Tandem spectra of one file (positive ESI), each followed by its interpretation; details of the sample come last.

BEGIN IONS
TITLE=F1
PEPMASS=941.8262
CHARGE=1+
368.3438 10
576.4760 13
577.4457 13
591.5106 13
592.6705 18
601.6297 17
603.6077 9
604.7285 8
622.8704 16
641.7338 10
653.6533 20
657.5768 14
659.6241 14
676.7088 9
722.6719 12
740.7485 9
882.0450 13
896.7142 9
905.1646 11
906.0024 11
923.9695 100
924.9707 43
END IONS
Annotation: Ion formula probably C59H109N2O6+. This ion alone may not settle the call. It comes off at 27.8 min.

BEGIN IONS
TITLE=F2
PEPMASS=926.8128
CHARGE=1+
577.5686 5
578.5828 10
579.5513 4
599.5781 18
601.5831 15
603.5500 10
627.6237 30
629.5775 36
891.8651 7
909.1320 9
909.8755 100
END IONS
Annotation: Ion formula probably C59H108NO6+. A better scan would help confirm this. It comes off at 27.8 min.

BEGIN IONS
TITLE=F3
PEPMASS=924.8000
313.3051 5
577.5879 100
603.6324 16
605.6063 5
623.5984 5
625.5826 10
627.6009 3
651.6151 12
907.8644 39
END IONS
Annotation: Ion formula probably C59H106NO6+. It comes off at 27.8 min.

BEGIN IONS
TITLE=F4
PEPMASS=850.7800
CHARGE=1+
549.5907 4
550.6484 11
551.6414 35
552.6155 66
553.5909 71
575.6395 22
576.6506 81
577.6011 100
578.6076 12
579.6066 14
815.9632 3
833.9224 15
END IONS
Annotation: Ion formula probably C53H102NO6+. What was isolated is the M+2 isotope of that ion. It comes off at 27.9 min.

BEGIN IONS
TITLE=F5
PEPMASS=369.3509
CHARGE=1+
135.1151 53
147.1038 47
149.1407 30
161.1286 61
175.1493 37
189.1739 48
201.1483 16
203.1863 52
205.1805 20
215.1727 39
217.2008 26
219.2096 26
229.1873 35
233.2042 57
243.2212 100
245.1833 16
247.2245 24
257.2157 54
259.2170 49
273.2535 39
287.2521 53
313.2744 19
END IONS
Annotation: Ion formula probably C27H45+. A better scan would help confirm this. Some main peaks are unassigned, so the spectrum may be mixed. It comes off at 27.9 min.

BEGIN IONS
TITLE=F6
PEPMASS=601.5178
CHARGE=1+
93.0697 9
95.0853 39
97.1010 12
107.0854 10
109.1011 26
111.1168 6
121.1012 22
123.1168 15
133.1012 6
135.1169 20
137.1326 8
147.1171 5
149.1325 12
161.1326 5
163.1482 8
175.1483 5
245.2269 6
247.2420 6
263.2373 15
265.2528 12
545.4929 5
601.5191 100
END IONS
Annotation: Likely formula C39H70O5 ([M+H-H2O]+, ion C39H69O4+). It comes off at 27.9 min.
Peak formulas, by exact mass: 93.0697: C7H9+; 95.0853: C7H11+; 97.1010: C7H13+; 107.0854: C8H11+; 109.1011: C8H13+; 111.1168: C8H15+; 121.1012: C9H13+; 123.1168: C9H15+; 133.1012: C10H13+; 135.1169: C10H15+; 137.1326: C10H17+; 147.1171: C11H15+; 149.1325: C11H17+; 161.1326: C12H17+; 163.1482: C12H19+; 175.1483: C13H19+; 245.2269: C18H29+; 247.2420: C18H31+; 263.2373: C18H31O+; 265.2528: C18H33O+; 545.4929: C36H65O3+ loss of C3H4O; 601.5191: C39H69O4+ (precursor)

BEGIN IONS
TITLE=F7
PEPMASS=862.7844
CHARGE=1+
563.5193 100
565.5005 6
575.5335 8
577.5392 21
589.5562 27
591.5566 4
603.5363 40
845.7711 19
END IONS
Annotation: Ion formula probably C54H104NO6+. It comes off at 27.9 min.

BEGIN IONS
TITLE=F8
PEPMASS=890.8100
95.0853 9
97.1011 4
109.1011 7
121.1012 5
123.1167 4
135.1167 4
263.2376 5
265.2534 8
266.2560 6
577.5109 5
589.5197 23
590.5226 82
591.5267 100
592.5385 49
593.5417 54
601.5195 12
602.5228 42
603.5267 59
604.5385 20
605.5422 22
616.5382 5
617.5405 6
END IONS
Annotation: Ion formula probably C56H106NO6+. What was isolated is the M+2 isotope of that ion. It comes off at 28.0 min.

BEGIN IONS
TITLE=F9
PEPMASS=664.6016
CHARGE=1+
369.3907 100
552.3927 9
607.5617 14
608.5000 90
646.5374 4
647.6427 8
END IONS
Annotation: Reads as inorganic or metal-containing ion. It comes off at 28.0 min.

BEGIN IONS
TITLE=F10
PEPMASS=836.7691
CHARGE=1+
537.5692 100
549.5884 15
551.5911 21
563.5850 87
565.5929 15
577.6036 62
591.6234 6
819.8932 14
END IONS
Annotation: Ion formula probably C52H102NO6+. A better scan would help confirm this. It comes off at 28.0 min.

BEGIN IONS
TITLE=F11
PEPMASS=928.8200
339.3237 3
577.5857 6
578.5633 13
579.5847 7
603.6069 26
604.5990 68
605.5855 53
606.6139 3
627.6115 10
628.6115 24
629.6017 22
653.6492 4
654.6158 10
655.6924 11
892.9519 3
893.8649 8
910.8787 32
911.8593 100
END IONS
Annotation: Ion formula probably C59H108NO6+. What was isolated is the M+2 isotope of that ion. It comes off at 28.0 min.

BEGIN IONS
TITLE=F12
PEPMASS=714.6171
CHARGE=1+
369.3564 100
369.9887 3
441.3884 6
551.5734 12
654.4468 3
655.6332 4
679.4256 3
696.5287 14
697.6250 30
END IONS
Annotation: Ion formula probably C49H80NO2+. Some main peaks are unassigned, so the spectrum may be mixed. It comes off at 28.1 min.

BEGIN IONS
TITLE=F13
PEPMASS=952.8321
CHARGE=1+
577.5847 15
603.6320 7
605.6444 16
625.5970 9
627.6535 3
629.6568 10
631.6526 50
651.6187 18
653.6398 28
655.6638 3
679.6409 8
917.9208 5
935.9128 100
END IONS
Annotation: Ion formula probably C61H110NO6+. A better scan would help confirm this. It comes off at 28.1 min.

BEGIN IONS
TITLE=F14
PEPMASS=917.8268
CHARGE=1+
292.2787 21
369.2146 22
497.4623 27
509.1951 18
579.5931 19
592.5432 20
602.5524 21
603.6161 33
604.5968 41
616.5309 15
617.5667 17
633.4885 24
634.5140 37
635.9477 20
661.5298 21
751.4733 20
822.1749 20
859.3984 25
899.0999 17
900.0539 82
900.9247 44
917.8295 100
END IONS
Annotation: Ion formula probably C57H109N2O6+. This ion alone may not settle the call. It comes off at 28.2 min.

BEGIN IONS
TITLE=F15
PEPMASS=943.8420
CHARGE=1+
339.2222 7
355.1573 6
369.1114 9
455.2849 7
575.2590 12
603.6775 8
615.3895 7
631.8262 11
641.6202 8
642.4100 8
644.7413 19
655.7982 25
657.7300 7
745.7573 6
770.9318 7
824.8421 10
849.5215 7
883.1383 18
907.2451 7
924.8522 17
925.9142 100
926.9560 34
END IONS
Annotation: Ion formula probably C59H111N2O6+. This ion alone may not settle the call. It comes off at 28.2 min.

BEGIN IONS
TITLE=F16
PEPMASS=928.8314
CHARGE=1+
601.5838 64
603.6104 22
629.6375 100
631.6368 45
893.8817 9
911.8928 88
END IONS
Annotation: Ion formula probably C59H110NO6+. It comes off at 28.2 min.

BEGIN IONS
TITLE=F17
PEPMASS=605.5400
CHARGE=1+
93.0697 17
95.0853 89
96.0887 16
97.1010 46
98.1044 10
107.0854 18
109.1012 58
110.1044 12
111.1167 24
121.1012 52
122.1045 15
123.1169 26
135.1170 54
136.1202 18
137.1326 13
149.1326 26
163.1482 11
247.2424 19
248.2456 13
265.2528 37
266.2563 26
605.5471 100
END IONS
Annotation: Small ions: 163.1482 C12H19+, 149.1326 C11H17+, 137.1326 C10H17+, 135.1170 C10H15+, 123.1169 C9H15+, 121.1012 C9H13+, 111.1167 C8H15+, 109.1012 C8H13+, 107.0854 C8H11+, 97.1010 C7H13+, 95.0853 C7H11+, 93.0697 C7H9+. Candidate ion formulas, none certain: C41H69N2O+, score 0.23. It comes off at 28.3 min.

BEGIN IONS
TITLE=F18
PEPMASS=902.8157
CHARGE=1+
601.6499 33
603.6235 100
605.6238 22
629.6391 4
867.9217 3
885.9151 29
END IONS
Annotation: Ion formula C57H108NO6+; adduct and structure open. A better scan would help confirm this. It comes off at 28.3 min.

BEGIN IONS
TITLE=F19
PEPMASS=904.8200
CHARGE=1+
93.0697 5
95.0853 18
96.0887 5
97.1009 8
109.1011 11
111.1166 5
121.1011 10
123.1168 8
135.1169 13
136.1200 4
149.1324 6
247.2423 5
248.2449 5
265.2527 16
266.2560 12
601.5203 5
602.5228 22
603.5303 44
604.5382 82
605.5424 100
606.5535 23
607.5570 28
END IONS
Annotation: Ion formula probably C57H108NO6+. What was isolated is the M+2 isotope of that ion. It comes off at 28.3 min.

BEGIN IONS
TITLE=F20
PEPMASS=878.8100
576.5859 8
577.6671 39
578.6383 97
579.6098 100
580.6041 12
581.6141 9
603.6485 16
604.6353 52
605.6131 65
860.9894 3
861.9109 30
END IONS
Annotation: Ion formula probably C55H106NO6+. What was isolated is the M+2 isotope of that ion. It comes off at 28.3 min.

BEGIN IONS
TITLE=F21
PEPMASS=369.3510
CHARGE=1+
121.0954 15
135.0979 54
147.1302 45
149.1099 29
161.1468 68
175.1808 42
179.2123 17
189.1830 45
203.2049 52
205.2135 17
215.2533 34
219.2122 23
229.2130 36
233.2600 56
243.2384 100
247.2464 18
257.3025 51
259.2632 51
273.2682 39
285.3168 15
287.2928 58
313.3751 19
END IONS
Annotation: Ion formula probably C27H45+. A better scan would help confirm this. Some main peaks are unassigned, so the spectrum may be mixed. It comes off at 28.3 min.

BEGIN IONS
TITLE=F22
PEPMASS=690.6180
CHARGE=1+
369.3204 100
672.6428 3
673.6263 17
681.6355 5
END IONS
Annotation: Ion formula probably C47H80NO2+. A better scan would help confirm this. Some main peaks are unassigned, so the spectrum may be mixed. It comes off at 28.4 min.

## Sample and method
Organism or sample type: Homo sapiens
MS platform: LTQ Velos ETD
Study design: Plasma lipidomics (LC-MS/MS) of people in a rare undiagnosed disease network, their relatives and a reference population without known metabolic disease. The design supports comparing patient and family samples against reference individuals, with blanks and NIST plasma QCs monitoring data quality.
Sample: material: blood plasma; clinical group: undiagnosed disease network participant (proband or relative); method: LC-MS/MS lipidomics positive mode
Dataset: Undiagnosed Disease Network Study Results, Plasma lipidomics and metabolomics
